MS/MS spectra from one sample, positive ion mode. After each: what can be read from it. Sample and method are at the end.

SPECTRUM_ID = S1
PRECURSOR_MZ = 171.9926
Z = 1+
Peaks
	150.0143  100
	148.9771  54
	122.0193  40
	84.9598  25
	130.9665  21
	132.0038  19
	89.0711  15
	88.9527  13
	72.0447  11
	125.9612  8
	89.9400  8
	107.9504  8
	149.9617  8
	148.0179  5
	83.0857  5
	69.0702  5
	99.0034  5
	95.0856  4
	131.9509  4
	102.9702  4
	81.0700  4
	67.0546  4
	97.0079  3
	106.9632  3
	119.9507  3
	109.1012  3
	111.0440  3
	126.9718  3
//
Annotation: Reads as inorganic or metal-containing ion. RT = 1.0 min

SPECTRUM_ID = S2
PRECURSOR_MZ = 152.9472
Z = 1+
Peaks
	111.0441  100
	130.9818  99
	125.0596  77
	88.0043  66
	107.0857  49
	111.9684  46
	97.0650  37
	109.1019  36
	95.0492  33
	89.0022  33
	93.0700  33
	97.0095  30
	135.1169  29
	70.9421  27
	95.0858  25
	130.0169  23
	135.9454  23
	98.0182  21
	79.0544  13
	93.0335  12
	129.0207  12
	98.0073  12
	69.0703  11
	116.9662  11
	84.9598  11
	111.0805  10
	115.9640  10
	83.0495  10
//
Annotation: Unassigned. RT = 1.3 min

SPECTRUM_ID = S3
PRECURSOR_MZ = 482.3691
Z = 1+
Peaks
	57.0341  100 C3H5O+
	157.1221  48 C9H17O2+
	59.0497  33 C3H7O+
	115.0756  26 C6H11O2+
	99.0806  16 C6H11O+
	360.0412  9
	64.9776  8
	267.2327  8
	146.0364  7
	111.9567  7
	61.0005  6
//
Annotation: Ion C24H52NO8+, likely [M+NH4]+ of C24H48O8; structure open. Likely class: Organooxygen compounds. RT = 4.9 min.
Chance of each structure for C24H48O8 [M+NH4]+: C=CCOCC(C)OCC(C)OCC(C)OCC(C)OCC(C)OCC(C)OCC(C)O (in silico) 0.22; not listed 0.78

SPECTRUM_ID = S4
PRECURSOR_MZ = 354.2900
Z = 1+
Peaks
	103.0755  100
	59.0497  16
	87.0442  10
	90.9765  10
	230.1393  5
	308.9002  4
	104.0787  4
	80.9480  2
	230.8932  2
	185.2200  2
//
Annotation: Fragments with one fitting formula: 87.0442 C4H7O2+, 59.0497 C3H7O+. RT = 5.0 min

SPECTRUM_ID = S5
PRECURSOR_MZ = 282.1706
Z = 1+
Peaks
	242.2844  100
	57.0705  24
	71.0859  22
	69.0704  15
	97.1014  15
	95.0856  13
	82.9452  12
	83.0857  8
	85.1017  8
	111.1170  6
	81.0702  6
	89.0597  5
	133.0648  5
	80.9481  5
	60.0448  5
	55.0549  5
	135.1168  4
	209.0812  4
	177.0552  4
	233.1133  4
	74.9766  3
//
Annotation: Ion C15H24NO4+, likely [M+NH4]+ of C15H20O4; structure open. Much of the strong signal is not assigned to this ion. RT = 5.0 min

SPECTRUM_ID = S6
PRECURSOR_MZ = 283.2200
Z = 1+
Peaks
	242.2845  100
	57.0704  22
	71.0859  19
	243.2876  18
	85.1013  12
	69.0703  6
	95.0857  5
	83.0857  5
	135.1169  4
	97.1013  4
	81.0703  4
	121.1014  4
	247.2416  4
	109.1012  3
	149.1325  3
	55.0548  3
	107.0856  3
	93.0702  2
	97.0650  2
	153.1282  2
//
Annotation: Fragments with one fitting formula: 95.0857 C7H11+, 85.1013 C6H13+, 71.0859 C5H11+, 69.0703 C5H9+, 57.0704 C4H9+. RT = 5.4 min

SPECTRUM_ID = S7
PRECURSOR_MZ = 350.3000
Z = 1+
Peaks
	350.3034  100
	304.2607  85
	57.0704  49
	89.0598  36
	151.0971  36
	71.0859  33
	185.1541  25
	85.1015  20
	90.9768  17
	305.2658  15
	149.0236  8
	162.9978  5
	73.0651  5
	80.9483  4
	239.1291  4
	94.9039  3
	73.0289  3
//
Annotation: Fragments with one fitting formula: 89.0598 C4H9O2+, 85.1015 C6H13+, 73.0651 C4H9O+, 71.0859 C5H11+, 57.0704 C4H9+. RT = 5.4 min

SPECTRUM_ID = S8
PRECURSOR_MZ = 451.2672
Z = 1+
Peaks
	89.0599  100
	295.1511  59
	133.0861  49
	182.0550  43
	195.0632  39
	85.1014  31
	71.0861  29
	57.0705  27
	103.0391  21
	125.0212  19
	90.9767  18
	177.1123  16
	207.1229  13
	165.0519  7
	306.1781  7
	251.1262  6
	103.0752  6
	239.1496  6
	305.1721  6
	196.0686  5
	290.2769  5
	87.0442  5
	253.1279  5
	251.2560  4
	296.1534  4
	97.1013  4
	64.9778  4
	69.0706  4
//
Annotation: Fragments with one fitting formula: 103.0391 C4H7O3+, 89.0599 C4H9O2+, 85.1014 C6H13+, 71.0861 C5H11+, 57.0705 C4H9+. Tentative formulas, best first: C23H40NaO7+ (score 0.10, explains 90%). RT = 5.5 min

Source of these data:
MS platform: Q Exactive
Run type: blank
Dataset: ONR RatStudy
Tags: Sleep Deprivation
